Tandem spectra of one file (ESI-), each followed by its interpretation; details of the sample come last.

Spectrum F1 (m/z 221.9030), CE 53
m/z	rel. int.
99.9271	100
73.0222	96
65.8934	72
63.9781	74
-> Likely inorganic or metal-containing ion. Estimated probability 0.65. Retention time: 45 s.

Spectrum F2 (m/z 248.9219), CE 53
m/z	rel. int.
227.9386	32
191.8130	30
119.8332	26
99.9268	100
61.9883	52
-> Likely inorganic or metal-containing ion. Estimated probability 0.65. Retention time: 97 s.

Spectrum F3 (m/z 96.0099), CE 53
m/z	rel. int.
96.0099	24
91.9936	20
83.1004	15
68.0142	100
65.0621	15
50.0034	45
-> Precursor loses CO to 68.0142, CH2O2 to 50.0034. No confident formula. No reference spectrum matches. Retention time: 168 s.

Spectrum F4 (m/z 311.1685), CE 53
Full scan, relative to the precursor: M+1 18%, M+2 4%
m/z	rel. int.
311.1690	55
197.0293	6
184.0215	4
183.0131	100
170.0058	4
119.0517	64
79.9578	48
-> Likely C11-LAS, CCCCCCC(CCCC)c1ccc(S(=O)(=O)O)cc1 or a close isomer (C17H28O3S, [M-H]-). Estimated probability 0.85. Retention time: 90 s.
Peak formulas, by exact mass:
- m/z 311.1690 C17H27O3S- (precursor)
- m/z 183.0131 C8H7O3S-
Ranked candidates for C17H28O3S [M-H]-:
- 4-undecan-3-ylbenzenesulfonic acid, CCCCCCCCC(CC)c1ccc(S(=O)(=O)O)cc1 (10%)
- C11-LAS, CCCCCCC(CCCC)c1ccc(S(=O)(=O)O)cc1 (7%)
- 4-undecan-6-ylbenzenesulfonic acid, CCCCCC(CCCCC)c1ccc(S(=O)(=O)O)cc1 (5%)
- 4-undecan-2-ylbenzenesulfonic acid, CCCCCCCCCC(C)c1ccc(S(=O)(=O)O)cc1 (4%)
- other (74%)

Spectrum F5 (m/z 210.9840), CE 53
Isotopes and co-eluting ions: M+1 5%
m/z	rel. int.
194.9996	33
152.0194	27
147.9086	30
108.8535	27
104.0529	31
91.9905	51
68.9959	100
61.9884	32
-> Composition C4HF6O3-; not identified further. Another ion of the same compound would help confirm this. Much of the strong signal is not assigned to this ion. Retention time: 77 s.

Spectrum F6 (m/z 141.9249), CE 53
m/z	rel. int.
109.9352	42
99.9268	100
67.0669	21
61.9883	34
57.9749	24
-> Likely inorganic or metal-containing ion. Estimated probability 0.65. Retention time: 139 s.

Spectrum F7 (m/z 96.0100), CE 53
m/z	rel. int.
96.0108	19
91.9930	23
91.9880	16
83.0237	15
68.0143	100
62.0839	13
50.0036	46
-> Precursor loses CO to 68.0143, CH2O2 to 50.0036. No confident formula. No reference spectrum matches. Retention time: 116 s.

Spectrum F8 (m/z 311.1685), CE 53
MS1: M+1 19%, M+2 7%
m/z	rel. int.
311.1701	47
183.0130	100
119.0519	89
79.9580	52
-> Likely C11-LAS, CCCCCCC(CCCC)c1ccc(S(=O)(=O)O)cc1 or a close isomer (C17H28O3S, [M-H]-). Estimated probability 0.85. Retention time: 191 s.
Peak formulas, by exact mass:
- m/z 311.1701 C17H27O3S- (precursor)
- m/z 183.0130 C8H7O3S-
Ranked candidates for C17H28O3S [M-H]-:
- 4-undecan-3-ylbenzenesulfonic acid, CCCCCCCCC(CC)c1ccc(S(=O)(=O)O)cc1 (10%)
- C11-LAS, CCCCCCC(CCCC)c1ccc(S(=O)(=O)O)cc1 (7%)
- 4-undecan-6-ylbenzenesulfonic acid, CCCCCC(CCCCC)c1ccc(S(=O)(=O)O)cc1 (5%)
- 4-undecan-2-ylbenzenesulfonic acid, CCCCCCCCCC(C)c1ccc(S(=O)(=O)O)cc1 (4%)
- other (74%)

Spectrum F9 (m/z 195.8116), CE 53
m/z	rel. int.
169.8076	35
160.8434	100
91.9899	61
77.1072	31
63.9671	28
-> Likely inorganic or metal-containing ion. Estimated probability 0.65. Retention time: 48 s.

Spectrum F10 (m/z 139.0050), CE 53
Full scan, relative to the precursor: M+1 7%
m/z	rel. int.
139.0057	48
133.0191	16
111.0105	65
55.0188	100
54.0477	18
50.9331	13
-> Precursor loses CO to 111.0105. No confident formula. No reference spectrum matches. Retention time: 64 s.

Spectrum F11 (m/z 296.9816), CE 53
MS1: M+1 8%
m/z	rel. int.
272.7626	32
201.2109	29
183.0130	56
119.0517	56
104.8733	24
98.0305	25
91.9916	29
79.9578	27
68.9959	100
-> Ion formula probably C5H4F6NaO6-. Another ion of the same compound would help confirm this. Much of the strong signal is not assigned to this ion. Retention time: 107 s.

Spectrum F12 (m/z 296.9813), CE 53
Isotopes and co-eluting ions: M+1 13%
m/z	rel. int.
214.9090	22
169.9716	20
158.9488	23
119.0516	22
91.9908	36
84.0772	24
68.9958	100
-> Composition C5H4F6NaO6-; not identified further. Another ion of the same compound would help confirm this. Retention time: 146 s.

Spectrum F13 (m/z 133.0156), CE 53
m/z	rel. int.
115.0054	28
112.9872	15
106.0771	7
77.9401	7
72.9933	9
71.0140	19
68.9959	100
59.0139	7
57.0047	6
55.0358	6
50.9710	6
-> No confident formula. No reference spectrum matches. The spectrum may be mixed. Retention time: 110 s.

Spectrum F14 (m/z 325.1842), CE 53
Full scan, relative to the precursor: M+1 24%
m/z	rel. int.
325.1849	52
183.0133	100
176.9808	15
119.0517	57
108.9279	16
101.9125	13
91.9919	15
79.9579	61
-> C18H29O3S-; most likely C18H30O3S as [M-H]-. No structure assigned. A better scan would help confirm this. Estimated probability 0.72. Retention time: 113 s.
Peak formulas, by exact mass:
- m/z 325.1849 C18H29O3S- (precursor)
- m/z 183.0133 C8H7O3S-
Ranked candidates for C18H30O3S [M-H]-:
- 4-dodecan-3-ylbenzenesulfonic acid, CCCCCCCCCC(CC)c1ccc(S(=O)(=O)O)cc1 (6%)
- 4-dodecan-5-ylbenzenesulfonic acid, CCCCCCCC(CCCC)c1ccc(S(=O)(=O)O)cc1 (3%)
- 4-dodecan-2-ylbenzenesulfonic acid, CCCCCCCCCCC(C)c1ccc(S(=O)(=O)O)cc1 (3%)
- 4-dodecan-4-ylbenzenesulfonic acid, CCCCCCCCC(CCC)c1ccc(S(=O)(=O)O)cc1 (3%)
- 4-dodecan-6-ylbenzenesulfonic acid, CCCCCCC(CCCCC)c1ccc(S(=O)(=O)O)cc1 (3%)
- other (82%)

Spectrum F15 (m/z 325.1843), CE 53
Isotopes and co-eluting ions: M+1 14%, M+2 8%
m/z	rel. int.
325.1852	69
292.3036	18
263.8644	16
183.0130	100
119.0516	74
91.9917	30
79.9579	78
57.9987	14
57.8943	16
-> Ion formula probably C18H29O3S-. The call may need more than this one scan. Estimated probability 0.76. Retention time: 191 s.
Peak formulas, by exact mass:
- m/z 325.1852 C18H29O3S- (precursor)
- m/z 183.0130 C8H7O3S-
Ranked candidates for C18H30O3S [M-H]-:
- 4-dodecan-3-ylbenzenesulfonic acid, CCCCCCCCCC(CC)c1ccc(S(=O)(=O)O)cc1 (13%)
- 2-dodecylbenzenesulfonic acid, CCCCCCCCCCCCc1ccccc1S(=O)(=O)O (6%)
- 4-dodecan-6-ylbenzenesulfonic acid, CCCCCCC(CCCCC)c1ccc(S(=O)(=O)O)cc1 (6%)
- 4-dodecan-5-ylbenzenesulfonic acid, CCCCCCCC(CCCC)c1ccc(S(=O)(=O)O)cc1 (5%)
- Dodecylbenzenesulfonic acid, CCCCCCCCCCCCc1ccc(S(=O)(=O)O)cc1 (5%)
- other (65%)

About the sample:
Mass spectrometer: Thermo Q Exactive Orbitrap
Sample: run type: blank
Title: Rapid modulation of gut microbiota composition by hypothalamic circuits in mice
